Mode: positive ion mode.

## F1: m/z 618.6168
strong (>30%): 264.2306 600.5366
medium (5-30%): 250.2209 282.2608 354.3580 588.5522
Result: Ion formula C41H80NO2+; adduct and structure open. This scan alone may not settle the call. Much of the strong signal is not assigned to this ion. Eluted at 1492 s.

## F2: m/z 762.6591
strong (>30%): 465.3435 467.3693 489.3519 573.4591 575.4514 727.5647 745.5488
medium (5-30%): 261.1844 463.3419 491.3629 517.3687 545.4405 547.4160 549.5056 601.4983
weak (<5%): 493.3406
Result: Ion formula C47H88NO6+; adduct and structure open. This scan alone may not settle the call. Much of the strong signal is not assigned to this ion. Eluted at 1529 s.

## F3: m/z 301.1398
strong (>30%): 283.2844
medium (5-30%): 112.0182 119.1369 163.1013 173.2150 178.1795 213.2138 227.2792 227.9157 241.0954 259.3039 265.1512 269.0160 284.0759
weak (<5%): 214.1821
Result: Tentative composition C16H22NaO4+. This scan alone may not settle the call. Eluted at 1481 s.

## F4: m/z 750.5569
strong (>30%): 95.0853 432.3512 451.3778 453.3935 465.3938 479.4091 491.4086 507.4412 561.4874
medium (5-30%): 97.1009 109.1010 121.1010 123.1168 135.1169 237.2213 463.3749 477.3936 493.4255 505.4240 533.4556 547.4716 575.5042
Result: Low-mass fragments fit 135.1169 C10H15+, 123.1168 C9H15+, 121.1010 C9H13+, 109.1010 C8H13+, 97.1009 C7H13+, 95.0853 C7H11+. Eluted at 1532 s.

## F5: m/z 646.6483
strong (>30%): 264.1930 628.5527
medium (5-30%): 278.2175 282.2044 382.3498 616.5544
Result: Ion formula C43H84NO2+; adduct and structure open. This scan alone may not settle the call. Much of the strong signal is not assigned to this ion. Eluted at 1539 s.

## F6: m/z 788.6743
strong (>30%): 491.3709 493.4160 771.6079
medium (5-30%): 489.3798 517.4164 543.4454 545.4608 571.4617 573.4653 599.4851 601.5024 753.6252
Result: Ion formula C49H90NO6+; adduct and structure open. Eluted at 1530 s.

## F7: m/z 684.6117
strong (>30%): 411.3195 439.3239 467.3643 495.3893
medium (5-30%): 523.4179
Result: Tentative composition C41H82NO6+. Much of the strong signal is not assigned to this ion. Eluted at 1508 s.

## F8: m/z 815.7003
strong (>30%): 184.0009 [C3H7NO6P+] 797.6830
medium (5-30%): 755.6372 798.6122 799.5953
weak (<5%): 674.6821 [C45H88NO2+]
Result: Probably SM 42:1;O2, C47H95N2O6P, as [M+H]+. This scan alone may not settle the call. Estimated probability 0.75. Eluted at 1496 s.

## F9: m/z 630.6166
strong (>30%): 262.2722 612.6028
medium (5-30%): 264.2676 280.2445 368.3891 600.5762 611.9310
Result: Tentative composition C42H80NO2+. This scan alone may not settle the call. Eluted at 1472 s.

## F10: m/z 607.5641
strong (>30%): 95.0853 [C7H11+] 109.1010 [C8H13+] 607.5653 [precursor]
medium (5-30%): 97.1009 [C7H13+] 111.1167 [C8H15+] 123.1167 [C9H15+] 137.1324 [C10H17+] 267.2681 [C18H35O+] 439.2034 495.2655
weak (<5%): 125.1324 [C9H17+] 151.1480 [C11H19+] 249.2577 [C18H33+] 551.3276
Result: Likely formula C39H76O5 ([M+H-H2O]+, ion C39H75O4+). Likely class: Glycerolipids. Estimated probability 0.76. Eluted at 1502 s.

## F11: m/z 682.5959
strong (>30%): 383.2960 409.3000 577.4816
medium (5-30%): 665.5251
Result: Ion formula C41H80NO6+; adduct and structure open. This scan alone may not settle the call. Much of the strong signal is not assigned to this ion. Eluted at 1478 s.

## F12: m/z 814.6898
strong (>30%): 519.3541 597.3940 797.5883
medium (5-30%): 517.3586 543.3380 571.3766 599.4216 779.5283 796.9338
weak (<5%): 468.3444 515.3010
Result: Tentative composition C51H92NO6+. This scan alone may not settle the call. Much of the strong signal is not assigned to this ion. Eluted at 1535 s.

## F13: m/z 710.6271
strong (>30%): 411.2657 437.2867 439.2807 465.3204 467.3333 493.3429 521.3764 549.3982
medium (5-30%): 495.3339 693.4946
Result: Ion formula C43H84NO6+; adduct and structure open. This scan alone may not settle the call. Much of the strong signal is not assigned to this ion. Eluted at 1512 s.

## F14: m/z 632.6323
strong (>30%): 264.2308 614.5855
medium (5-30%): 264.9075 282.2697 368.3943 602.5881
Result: Tentative composition C42H82NO2+. This scan alone may not settle the call. Much of the strong signal is not assigned to this ion. Eluted at 1527 s.

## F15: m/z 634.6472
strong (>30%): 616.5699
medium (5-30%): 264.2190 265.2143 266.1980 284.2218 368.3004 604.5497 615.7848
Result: Ion formula C42H84NO2+; adduct and structure open. This scan alone may not settle the call. Much of the strong signal is not assigned to this ion. Eluted at 1512 s.

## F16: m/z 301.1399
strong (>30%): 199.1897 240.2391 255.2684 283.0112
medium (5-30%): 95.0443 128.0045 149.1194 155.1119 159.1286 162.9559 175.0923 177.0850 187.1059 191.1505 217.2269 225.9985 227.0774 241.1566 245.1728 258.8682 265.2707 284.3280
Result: Tentative composition C16H22NaO4+. This scan alone may not settle the call. Eluted at 1504 s.

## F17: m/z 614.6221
strong (>30%): 264.2685 [C18H34N+]
medium (5-30%): 614.6234 [precursor]
Result: Tentatively the lipid Cer 42:1;O2 (C42H83NO3, [M+H-2H2O]+). Estimated probability 0.59. Eluted at 1517 s.

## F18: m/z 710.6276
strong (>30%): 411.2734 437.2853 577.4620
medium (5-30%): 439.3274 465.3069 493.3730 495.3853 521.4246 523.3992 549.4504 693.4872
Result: Ion formula C43H84NO6+; adduct and structure open. This scan alone may not settle the call. Much of the strong signal is not assigned to this ion. Eluted at 1520 s.

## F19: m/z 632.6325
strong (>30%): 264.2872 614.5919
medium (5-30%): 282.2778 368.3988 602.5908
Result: Tentative composition C42H82NO2+. This scan alone may not settle the call. Much of the strong signal is not assigned to this ion. Eluted at 1517 s.

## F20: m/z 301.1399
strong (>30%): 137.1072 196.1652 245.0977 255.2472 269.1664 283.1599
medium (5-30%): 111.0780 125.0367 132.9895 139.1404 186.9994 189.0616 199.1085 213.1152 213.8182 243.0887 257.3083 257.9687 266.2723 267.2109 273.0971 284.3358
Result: Tentative composition C16H22NaO4+. This scan alone may not settle the call. Eluted at 1515 s.

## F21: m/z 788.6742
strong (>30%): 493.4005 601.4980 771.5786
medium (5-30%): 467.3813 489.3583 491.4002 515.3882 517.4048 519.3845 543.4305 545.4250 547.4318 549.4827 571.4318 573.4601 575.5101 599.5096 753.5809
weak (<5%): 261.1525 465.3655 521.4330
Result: Tentative composition C49H90NO6+. Much of the strong signal is not assigned to this ion. Eluted at 1540 s.

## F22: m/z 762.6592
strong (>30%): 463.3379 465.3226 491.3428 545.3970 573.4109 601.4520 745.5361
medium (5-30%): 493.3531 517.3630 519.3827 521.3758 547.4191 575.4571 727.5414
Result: Ion formula C47H88NO6+; adduct and structure open. This scan alone may not settle the call. Much of the strong signal is not assigned to this ion. Eluted at 1522 s.

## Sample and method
Species: Homo sapiens
MS platform: LTQ Velos ETD
Material: blood plasma
Method: LC-MS/MS lipidomics positive mode
Clinical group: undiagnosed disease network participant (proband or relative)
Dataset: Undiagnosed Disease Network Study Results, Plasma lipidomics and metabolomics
